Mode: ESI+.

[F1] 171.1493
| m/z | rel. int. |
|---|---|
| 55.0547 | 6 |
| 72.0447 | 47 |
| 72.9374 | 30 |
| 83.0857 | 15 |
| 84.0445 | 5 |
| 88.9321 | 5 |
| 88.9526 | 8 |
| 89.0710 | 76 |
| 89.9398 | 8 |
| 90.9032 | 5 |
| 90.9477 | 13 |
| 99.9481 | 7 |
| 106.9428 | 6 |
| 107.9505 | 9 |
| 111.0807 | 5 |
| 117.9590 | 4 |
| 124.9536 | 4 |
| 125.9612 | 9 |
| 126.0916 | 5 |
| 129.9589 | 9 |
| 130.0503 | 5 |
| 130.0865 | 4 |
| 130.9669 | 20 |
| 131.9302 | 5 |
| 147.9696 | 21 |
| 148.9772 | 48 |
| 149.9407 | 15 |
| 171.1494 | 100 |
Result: Composition C9H19N2O+; not identified further. A better scan would help confirm this. tR 296 s.

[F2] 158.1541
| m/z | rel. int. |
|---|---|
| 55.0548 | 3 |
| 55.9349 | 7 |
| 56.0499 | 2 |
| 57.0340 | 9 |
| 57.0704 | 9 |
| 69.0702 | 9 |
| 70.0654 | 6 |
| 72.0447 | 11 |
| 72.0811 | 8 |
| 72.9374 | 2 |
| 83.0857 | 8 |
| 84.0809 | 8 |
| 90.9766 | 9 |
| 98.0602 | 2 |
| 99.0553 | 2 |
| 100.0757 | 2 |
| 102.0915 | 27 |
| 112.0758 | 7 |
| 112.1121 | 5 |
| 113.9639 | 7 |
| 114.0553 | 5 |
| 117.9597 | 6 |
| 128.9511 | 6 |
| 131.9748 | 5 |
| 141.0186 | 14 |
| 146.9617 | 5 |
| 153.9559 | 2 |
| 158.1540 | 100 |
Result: Likely formula C9H19NO ([M+H]+, ion C9H20NO+). tR 295 s.
Annotated peaks: 158.1540: C9H20NO+ (precursor); 112.1121: C7H14N+ loss of C2H6O; 102.0915: C5H12NO+ loss of C4H8; 100.0757: C5H10NO+ loss of C4H10; 84.0809: C5H10N+ loss of C4H10O; 83.0857: C6H11+ loss of C3H9NO; 72.0811: C4H10N+ loss of C5H10O; 72.0447: C3H6NO+ loss of C6H14; 70.0654: C4H8N+ loss of C5H12O; 69.0702: C5H9+ loss of C4H11NO; 57.0704: C4H9+; 57.0340: C3H5O+; 56.0499: C3H6N+; 55.0548: C4H7+

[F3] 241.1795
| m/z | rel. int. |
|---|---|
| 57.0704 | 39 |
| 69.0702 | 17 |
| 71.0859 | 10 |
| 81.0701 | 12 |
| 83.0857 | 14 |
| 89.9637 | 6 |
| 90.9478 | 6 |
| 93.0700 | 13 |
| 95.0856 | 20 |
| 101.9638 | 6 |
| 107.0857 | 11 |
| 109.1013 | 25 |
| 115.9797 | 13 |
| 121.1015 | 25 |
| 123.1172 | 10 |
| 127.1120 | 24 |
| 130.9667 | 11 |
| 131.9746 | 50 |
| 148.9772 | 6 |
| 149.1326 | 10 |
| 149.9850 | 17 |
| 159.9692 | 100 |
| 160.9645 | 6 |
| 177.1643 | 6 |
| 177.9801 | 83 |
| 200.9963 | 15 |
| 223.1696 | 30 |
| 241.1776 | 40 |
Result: Best ion formula, uncertain: C14H25O3+. This spectrum alone may not be enough to confirm it. tR 296 s.

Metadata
Organism: Mus musculus
MS platform: Q Exactive
Study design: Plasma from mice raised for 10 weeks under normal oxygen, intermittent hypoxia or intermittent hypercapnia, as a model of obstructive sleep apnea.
Material: blood plasma
Time: 10 weeks
Project: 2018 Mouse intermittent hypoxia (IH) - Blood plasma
